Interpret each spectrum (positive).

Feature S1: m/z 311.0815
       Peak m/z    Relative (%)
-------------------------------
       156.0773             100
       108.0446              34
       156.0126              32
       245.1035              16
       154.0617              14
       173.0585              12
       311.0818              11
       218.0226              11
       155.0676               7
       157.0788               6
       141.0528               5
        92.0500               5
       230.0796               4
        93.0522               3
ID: [M+H]+ of C12H14N4O4S, probably Sulfadimethoxine, COc1cc(NS(=O)(=O)c2ccc(N)cc2)nc(OC)n1. Retention time: 4.7 min.
Chance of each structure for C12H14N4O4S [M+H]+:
  78% Sulfadimethoxine, COc1cc(NS(=O)(=O)c2ccc(N)cc2)nc(OC)n1
  9% sulphamoprine, COc1cc(OC)nc(NS(=O)(=O)c2ccc(N)cc2)n1
  5% Sulfadoxine, COc1ncnc(NS(=O)(=O)c2ccc(N)cc2)c1OC
  8% other
Annotated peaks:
  92.0500: C6H6N+ (*c1ccc(N)cc1)
  108.0446: C6H6NO+
  154.0617: C6H8N3O2+ (*Nc1cc(OC)nc(OC)n1)
  156.0126: C6H6NO2S+ (*S(=O)(=O)c1ccc(N)cc1)
  156.0773: C6H10N3O2+ (*Nc1cc(OC)nc(OC)n1)
  218.0226: C6H8N3O4S+ (*S(=O)(=O)Nc1cc(OC)nc(OC)n1)
  245.1035: C12H13N4O2+
  311.0818: C12H15N4O4S+ (precursor)

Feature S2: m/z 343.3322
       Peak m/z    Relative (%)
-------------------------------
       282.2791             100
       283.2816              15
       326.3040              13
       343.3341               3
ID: Likely formula C20H42N2O2 ([M+H]+, ion C20H43N2O2+). Retention time: 7.5 min.
Chance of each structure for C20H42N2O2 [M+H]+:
  30% N-[2-(2-hydroxyethylamino)ethyl]hexadecanamide, CCCCCCCCCCCCCCCC(=O)NCCNCCO
  9% CCCCCCCCCCCCCCCC(=O)N(CCN)CCO (in silico)
  61% other
Annotated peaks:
  282.2791: C18H36NO+
  326.3040: C20H40NO2+
  343.3341: C20H43N2O2+ (precursor)

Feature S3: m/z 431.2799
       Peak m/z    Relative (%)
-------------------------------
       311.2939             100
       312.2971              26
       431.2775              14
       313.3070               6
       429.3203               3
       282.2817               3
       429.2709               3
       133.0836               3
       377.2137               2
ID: The ion is C26H39O5+. This scan alone may not settle the call. Retention time: 8.9 min.

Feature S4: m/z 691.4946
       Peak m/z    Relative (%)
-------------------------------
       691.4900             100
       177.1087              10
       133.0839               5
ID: Tentative composition C35H72NaO11+. Another ion of the same compound would help confirm this. Retention time: 9.9 min.

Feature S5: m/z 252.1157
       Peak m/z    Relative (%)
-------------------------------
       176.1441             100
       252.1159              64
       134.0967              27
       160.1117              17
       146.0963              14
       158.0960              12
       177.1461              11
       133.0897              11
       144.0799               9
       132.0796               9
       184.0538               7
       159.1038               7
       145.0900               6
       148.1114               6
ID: Ranked ion formulas (unconfirmed): C12H18N3OS+ (score 0.33, explains 92%). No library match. Retention time: 14.2 min.

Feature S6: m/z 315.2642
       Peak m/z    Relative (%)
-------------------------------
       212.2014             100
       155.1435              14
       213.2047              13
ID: Tentatively 2-[3-(decanoylamino)propyl-dimethylazaniumyl]acetate, CCCCCCCCCC(=O)NCCC[N+](C)(C)CC(=O)[O-] (C17H34N2O3, [M+H]+). Retention time: 5.3 min.
Chance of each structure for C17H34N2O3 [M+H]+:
  54% 2-[3-(decanoylamino)propyl-dimethylazaniumyl]acetate, CCCCCCCCCC(=O)NCCC[N+](C)(C)CC(=O)[O-]
  46% other
Annotated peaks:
  155.1435: C10H19O+
  212.2014: C13H26NO+

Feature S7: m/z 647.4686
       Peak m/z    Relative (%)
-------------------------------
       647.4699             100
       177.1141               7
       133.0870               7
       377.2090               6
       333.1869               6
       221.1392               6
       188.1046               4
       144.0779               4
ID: Tentative composition C33H68NaO10+. This scan alone may not settle the call. Retention time: 9.9 min.
Chance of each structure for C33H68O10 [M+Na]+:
  15% CCCCCCCCCCCCCCCOCCOCCOCCOCCOCCOCCOCCOCCOCCO
  6% CCCCCCCCCCCCOCC(C)OCC(C)OCC(C)OCCOCCOCCOCCOCCOCCO
  5% CCCCCCCCCCCCCOCCOCCOCCOCCOCCOCCOCCOCCOCCOCC
  74% other
Annotated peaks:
  133.0870: C6H13O3+
  177.1141: C8H17O4+
  221.1392: C10H21O5+
  647.4699: C33H68NaO10+ (precursor)

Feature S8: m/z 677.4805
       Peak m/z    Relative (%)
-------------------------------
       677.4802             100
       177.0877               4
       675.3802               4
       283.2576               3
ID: The ion is C34H70NaO11+. Another ion of the same compound would help confirm this. Retention time: 9.4 min.

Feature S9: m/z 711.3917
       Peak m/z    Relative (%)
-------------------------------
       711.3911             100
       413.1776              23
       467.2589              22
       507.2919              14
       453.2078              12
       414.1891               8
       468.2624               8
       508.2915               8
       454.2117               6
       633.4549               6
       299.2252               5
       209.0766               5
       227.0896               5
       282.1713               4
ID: Formula: undetermined. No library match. Retention time: 9.2 min.

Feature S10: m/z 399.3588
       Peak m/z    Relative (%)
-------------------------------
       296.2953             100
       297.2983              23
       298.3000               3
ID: [M+H]+ of C23H46N2O3; probably pendecamaine, CCCCCCCCCCCCCCCC(=O)NCCC[N+](C)(C)CC(=O)[O-] or a near isomer. Retention time: 7.7 min.
Chance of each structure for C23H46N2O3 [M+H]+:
  80% pendecamaine, CCCCCCCCCCCCCCCC(=O)NCCC[N+](C)(C)CC(=O)[O-]
  20% other
Annotated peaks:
  296.2953: C19H38NO+

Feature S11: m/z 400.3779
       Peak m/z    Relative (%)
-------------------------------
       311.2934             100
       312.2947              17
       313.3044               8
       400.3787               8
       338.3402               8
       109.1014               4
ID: Tentatively 2-hydroxyethyl-dimethyl-(2-octadecanoyloxyethyl)azanium, CCCCCCCCCCCCCCCCCC(=O)OCC[N+](C)(C)CCO or a related isomer (C24H50NO3, [M]+). Retention time: 9.1 min.
Chance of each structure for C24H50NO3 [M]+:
  59% 2-hydroxyethyl-dimethyl-(2-octadecanoyloxyethyl)azanium, CCCCCCCCCCCCCCCCCC(=O)OCC[N+](C)(C)CCO
  41% other
Annotated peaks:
  311.2934: C20H39O2+
  338.3402: C22H44NO+
  400.3787: C24H50NO3+ (precursor)

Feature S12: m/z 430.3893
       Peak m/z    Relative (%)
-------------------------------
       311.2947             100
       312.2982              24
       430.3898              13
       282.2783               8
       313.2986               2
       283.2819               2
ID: Tentatively bis(2-hydroxyethyl)-methyl-(2-octadecanoyloxyethyl)azanium, CCCCCCCCCCCCCCCCCC(=O)OCC[N+](C)(CCO)CCO or a related isomer (C25H52NO4, [M]+). Retention time: 8.9 min.
Chance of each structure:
  62% bis(2-hydroxyethyl)-methyl-(2-octadecanoyloxyethyl)azanium, CCCCCCCCCCCCCCCCCC(=O)OCC[N+](C)(CCO)CCO as [M]+
  4% 2-(2-prop-2-enoxyethoxy)ethyl octadecanoate, C=CCOCCOCCOC(=O)CCCCCCCCCCCCCCCCC as [M+NH4]+
  3% 2-[2-[2-(methylamino)ethoxy]ethoxy]ethyl octadecanoate, CCCCCCCCCCCCCCCCCC(=O)OCCOCCOCCNC as [M+H]+
  31% other
Annotated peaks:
  282.2783: C18H36NO+
  311.2947: C20H39O2+
  430.3898: C25H52NO4+ (precursor)

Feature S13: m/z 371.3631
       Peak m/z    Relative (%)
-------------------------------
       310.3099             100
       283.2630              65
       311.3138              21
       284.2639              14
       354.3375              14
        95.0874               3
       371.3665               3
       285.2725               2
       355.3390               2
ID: Likely formula C22H46N2O2 ([M+H]+, ion C22H47N2O2+). Retention time: 8.3 min.
Chance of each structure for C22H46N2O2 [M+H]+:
  30% N-[2-(2-hydroxyethylamino)ethyl]octadecanamide, CCCCCCCCCCCCCCCCCC(=O)NCCNCCO
  3% N-(2-aminoethyl)-N-(2-hydroxyethyl)octadecanamide, CCCCCCCCCCCCCCCCCC(=O)N(CCN)CCO
  67% other
Annotated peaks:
  283.2630: C18H35O2+
  310.3099: C20H40NO+
  354.3375: C22H44NO2+
  371.3665: C22H47N2O2+ (precursor)

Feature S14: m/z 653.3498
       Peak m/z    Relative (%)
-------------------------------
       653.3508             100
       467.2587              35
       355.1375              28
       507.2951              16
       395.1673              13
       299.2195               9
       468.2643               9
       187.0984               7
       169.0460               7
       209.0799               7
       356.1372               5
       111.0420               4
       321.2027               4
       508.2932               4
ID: Precursor loses C6H10O4 to 507.2951. Ranked ion formulas (unconfirmed): C32H54NaO12+ (score 0.09, explains 95%). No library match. Retention time: 8.9 min.

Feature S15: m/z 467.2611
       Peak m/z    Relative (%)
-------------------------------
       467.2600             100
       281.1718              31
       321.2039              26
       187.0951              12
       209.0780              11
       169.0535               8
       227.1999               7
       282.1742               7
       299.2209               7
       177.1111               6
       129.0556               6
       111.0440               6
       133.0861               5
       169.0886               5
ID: Precursor loses C6H10O4 to 321.2039. Ranked ion formulas (unconfirmed): C20H39N2O10+ (score 0.09, explains 93%). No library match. Retention time: 8.3 min.

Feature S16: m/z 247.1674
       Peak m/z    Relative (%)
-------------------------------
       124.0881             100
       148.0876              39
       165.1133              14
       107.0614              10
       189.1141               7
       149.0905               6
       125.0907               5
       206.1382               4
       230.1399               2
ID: Tentative composition C12H19N6+. Retention time: 14.3 min.
Annotated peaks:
  107.0614: C6H7N2+
  124.0881: C6H10N3+
  148.0876: C8H10N3+
  165.1133: C8H13N4+
  189.1141: C10H13N4+
  206.1382: C10H16N5+

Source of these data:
Source given for the study: Homo sapiens
Instrument: maXis
Run details: health: no asthma; material: child mattress dust
Study: Mattress Dust
Repository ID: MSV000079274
